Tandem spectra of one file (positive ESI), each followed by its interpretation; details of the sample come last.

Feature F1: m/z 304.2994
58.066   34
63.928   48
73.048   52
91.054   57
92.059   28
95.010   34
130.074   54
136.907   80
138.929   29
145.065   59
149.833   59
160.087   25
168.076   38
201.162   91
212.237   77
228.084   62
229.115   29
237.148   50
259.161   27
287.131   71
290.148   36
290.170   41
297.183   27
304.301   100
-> Best ion formula, uncertain: C21H38N+. Much of the strong signal is not assigned to this ion. Eluted at 28.6 min. Energy setting: 15.

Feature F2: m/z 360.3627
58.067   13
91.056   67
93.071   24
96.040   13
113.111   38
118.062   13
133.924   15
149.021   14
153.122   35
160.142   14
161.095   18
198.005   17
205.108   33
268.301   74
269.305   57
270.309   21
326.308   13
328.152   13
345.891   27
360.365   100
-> [M]+ of C25H46N; a weak lead is Cetalkonium, CCCCCCCCCCCCCCCC[N+](C)(C)Cc1ccccc1 or something close to it. Eluted at 28.4 min. Energy setting: 15.

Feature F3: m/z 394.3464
106.064   2 <C7H8N+>
109.107   2
134.097   40 <C9H12N+>
135.102   7
322.252   6 <C23H32N+ loss of C5H12>
323.253   2
323.261   4
394.346   100 <precursor>
-> [M+H]+ of C28H43N; best candidate, uncertain: DODPA, CC(C)(C)CC(C)(C)c1ccc(Nc2ccc(C(C)(C)CC(C)(C)C)cc2)cc1. Class: Benzene and substituted derivatives. Eluted at 28.5 min. Energy setting: 15.
Possible structures for C28H43N [M+H]+ (probability): DODPA, CC(C)(C)CC(C)(C)c1ccc(Nc2ccc(C(C)(C)CC(C)(C)C)cc2)cc1 66%; CCCCCC(C)(C)c1ccc(Nc2ccc(C(C)(C)CCCCC)cc2)cc1 12%; CCC(C)(C)C(C)(C)c1ccc(Nc2ccc(C(C)(C)C(C)(C)CC)cc2)cc1 4%; none of these 18%

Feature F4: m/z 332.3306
81.035   6
91.055   38 <C7H7+>
181.084   5
183.066   5
240.263   25
240.269   91 <C16H34N+ loss of C7H8>
241.269   24
246.139   4
271.184   6
281.300   6
286.203   7
288.744   5
300.157   7
321.161   5
332.333   100 <precursor>
-> [M]+ of C23H42N; a weak lead is Benzyl-dimethyl-tetradecylammonium, CCCCCCCCCCCCCC[N+](C)(C)Cc1ccccc1 or something close to it. Class: Benzene and substituted derivatives. Eluted at 28.6 min. Energy setting: 15.
Possible structures (probability): Benzyl-dimethyl-tetradecylammonium, CCCCCCCCCCCCCC[N+](C)(C)Cc1ccccc1 as [M]+ 44%; N-benzylhexadecan-1-amine, CCCCCCCCCCCCCCCCNCc1ccccc1 as [M+H]+ 7%; Piptamine(antibiotic), CCCCCCCCCCCCCCCN(C)Cc1ccccc1 as [M+H]+ 6%; none of these 43%

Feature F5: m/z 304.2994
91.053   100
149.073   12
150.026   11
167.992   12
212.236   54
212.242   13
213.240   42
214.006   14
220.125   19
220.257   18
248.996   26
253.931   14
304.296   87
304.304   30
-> Likely Benzododecinium, CCCCCCCCCCCC[N+](C)(C)Cc1ccccc1 or a close isomer (C21H38N, [M]+). Eluted at 28.6 min. Energy setting: 15.

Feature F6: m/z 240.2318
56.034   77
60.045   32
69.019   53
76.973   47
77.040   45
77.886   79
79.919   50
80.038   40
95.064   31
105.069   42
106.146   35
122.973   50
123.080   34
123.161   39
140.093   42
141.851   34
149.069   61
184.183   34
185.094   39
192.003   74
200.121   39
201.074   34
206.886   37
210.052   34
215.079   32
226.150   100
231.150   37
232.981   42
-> Low-mass fragments fit 60.045 C2H6NO+. No formula scored well. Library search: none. Eluted at 28.6 min. Energy setting: 15.

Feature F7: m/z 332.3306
51.970   5
55.066   6
68.956   7
81.891   5
81.912   4
91.055   24 <C7H7+>
91.070   5
92.058   7
95.046   7
95.883   5
101.114   9
106.063   5 <C7H8N+>
121.100   5 <C9H13+>
148.035   6
173.131   5 <C13H17+ loss of C10H25N>
194.164   6
195.043   6
217.783   5
240.268   68 <C16H34N+ loss of C7H8>
241.277   7
265.102   5
272.903   5
289.056   5
298.276   5
305.116   4
306.222   8
326.896   6
332.328   100 <precursor>
-> [M]+ of C23H42N; a weak lead is Benzyl-dimethyl-tetradecylammonium, CCCCCCCCCCCCCC[N+](C)(C)Cc1ccccc1 or something close to it. Class: Benzene and substituted derivatives. Eluted at 28.6 min. Energy setting: 15.
Possible structures (probability): Benzyl-dimethyl-tetradecylammonium, CCCCCCCCCCCCCC[N+](C)(C)Cc1ccccc1 as [M]+ 57%; N-benzylhexadecan-1-amine, CCCCCCCCCCCCCCCCNCc1ccccc1 as [M+H]+ 9%; Piptamine(antibiotic), CCCCCCCCCCCCCCCN(C)Cc1ccccc1 as [M+H]+ 7%; none of these 27%

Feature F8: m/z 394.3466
93.058   4
106.064   5 <C7H8N+>
106.068   5
112.917   3
118.069   2
119.895   2
134.098   36 <C9H12N+>
135.096   3
135.102   3
135.176   2
144.093   5
148.115   2
150.085   2
169.106   6
191.104   3
195.981   2
202.979   2
236.037   2
243.178   5
271.821   2
272.061   3
283.221   2
321.240   3
323.256   2
324.177   3
330.698   2
364.856   3
394.345   100 <precursor>
-> [M+H]+ of C28H43N; best candidate, uncertain: DODPA, CC(C)(C)CC(C)(C)c1ccc(Nc2ccc(C(C)(C)CC(C)(C)C)cc2)cc1. Eluted at 28.4 min. Energy setting: 15.
Possible structures for C28H43N [M+H]+ (probability): DODPA, CC(C)(C)CC(C)(C)c1ccc(Nc2ccc(C(C)(C)CC(C)(C)C)cc2)cc1 54%; none of these 46%

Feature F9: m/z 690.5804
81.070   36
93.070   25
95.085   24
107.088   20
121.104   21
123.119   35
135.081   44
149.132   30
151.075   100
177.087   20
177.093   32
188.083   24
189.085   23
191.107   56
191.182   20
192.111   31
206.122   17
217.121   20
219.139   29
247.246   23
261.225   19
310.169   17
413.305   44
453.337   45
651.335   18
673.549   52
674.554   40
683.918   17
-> Losses from the precursor: NH3 to 673.549. Low-mass fragments fit 93.070 C7H9+, 81.070 C6H9+. No formula scored well. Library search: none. Eluted at 28.4 min. Energy setting: 15.

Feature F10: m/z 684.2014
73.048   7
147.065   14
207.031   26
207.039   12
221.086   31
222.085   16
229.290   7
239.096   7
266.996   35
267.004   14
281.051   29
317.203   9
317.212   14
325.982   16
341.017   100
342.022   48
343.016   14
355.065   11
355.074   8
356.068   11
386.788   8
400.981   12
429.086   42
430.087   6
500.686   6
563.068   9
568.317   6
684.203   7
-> Reads as siloxane background ion. Eluted at 28.5 min. Energy setting: 15.

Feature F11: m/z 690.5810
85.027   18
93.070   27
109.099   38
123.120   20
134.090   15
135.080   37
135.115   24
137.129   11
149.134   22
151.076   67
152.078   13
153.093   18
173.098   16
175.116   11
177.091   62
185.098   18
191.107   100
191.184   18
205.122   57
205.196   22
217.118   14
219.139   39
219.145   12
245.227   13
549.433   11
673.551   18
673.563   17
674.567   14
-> Losses from the precursor: NH3 to 673.551. Low-mass fragments fit 93.070 C7H9+. No formula scored well. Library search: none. Eluted at 28.5 min. Energy setting: 15.

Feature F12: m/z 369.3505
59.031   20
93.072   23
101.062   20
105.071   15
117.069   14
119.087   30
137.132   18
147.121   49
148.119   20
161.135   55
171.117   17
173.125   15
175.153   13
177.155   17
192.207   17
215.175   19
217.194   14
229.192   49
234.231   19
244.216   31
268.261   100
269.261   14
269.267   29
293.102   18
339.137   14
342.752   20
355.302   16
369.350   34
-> No formula scored well. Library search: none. Eluted at 28.5 min. Energy setting: 15.

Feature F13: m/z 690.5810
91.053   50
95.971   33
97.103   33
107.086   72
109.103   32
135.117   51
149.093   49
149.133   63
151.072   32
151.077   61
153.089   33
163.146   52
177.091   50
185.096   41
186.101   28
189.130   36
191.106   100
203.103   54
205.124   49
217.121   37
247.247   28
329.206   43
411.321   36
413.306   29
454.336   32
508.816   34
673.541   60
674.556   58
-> Low-mass fragments fit 149.133 C11H17+, 135.117 C10H15+, 107.086 C8H11+. No formula scored well. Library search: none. Eluted at 28.5 min. Energy setting: 15.

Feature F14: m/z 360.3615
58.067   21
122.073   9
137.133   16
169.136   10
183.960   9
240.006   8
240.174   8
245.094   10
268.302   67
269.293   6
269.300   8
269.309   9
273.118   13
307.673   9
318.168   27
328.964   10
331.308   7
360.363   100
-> Best ion formula, uncertain: C25H46N+. Eluted at 28.6 min. Energy setting: 15.

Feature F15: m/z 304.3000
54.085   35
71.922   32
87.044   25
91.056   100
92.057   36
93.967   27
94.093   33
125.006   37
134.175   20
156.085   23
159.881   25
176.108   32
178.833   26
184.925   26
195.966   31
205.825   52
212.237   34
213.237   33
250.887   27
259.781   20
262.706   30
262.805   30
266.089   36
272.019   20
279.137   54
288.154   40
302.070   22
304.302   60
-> Composition C21H38N+; not identified further. This scan alone may not settle the call. Much of the strong signal is not assigned to this ion. Eluted at 28.4 min. Energy setting: 15.

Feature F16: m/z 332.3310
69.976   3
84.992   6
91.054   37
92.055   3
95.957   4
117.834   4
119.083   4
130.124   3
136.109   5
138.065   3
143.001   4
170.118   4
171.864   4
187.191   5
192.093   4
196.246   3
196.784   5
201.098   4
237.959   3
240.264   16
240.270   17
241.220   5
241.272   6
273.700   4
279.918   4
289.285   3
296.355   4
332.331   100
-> [M]+ of C23H42N; a weak lead is Benzyl-dimethyl-tetradecylammonium, CCCCCCCCCCCCCC[N+](C)(C)Cc1ccccc1 or something close to it. Eluted at 28.4 min. Energy setting: 15.

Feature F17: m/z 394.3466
94.066   3 <C6H8N+>
106.064   7 <C7H8N+>
117.070   12 <C9H9+>
134.096   46 <C9H12N+>
134.877   3
135.103   4
178.918   5
201.160   3
210.128   4 <C15H16N+ loss of C13H28>
248.898   5
259.133   3
264.151   3
283.218   4
289.056   4
301.972   5
306.301   4
309.299   4
322.251   28 <C23H32N+ loss of C5H12>
323.253   4
324.268   7 <C23H34N+ loss of C5H10>
336.269   15 <C24H34N+ loss of C4H10>
350.239   3
352.130   6
369.670   9
373.349   12
379.212   7
394.341   98 <precursor>
394.351   100
-> [M+H]+ of C28H43N; a weak lead is DODPA, CC(C)(C)CC(C)(C)c1ccc(Nc2ccc(C(C)(C)CC(C)(C)C)cc2)cc1 or something close to it. Eluted at 28.4 min. Energy setting: 15.
Possible structures for C28H43N [M+H]+ (probability): DODPA, CC(C)(C)CC(C)(C)c1ccc(Nc2ccc(C(C)(C)CC(C)(C)C)cc2)cc1 43%; CCC(C)CC(C)(C)c1ccc(Nc2ccc(C(C)(C)CC(C)(C)C)cc2)cc1 6%; none of these 51%

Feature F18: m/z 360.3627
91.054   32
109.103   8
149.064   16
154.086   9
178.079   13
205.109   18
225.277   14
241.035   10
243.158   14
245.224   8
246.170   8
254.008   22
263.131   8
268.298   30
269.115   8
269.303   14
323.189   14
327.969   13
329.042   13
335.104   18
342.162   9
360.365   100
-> [M]+ of C25H46N; a weak lead is Cetalkonium, CCCCCCCCCCCCCCCC[N+](C)(C)Cc1ccccc1 or something close to it. Eluted at 28.4 min. Energy setting: 15.

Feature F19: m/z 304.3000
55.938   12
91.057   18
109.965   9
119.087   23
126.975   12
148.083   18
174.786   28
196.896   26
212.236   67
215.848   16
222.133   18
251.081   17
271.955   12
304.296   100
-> [M]+ of C21H38N; a weak lead is Benzododecinium, CCCCCCCCCCCC[N+](C)(C)Cc1ccccc1 or something close to it. Eluted at 28.4 min. Energy setting: 15.

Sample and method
Mass spectrometer: Waters SYNAPT G2-S
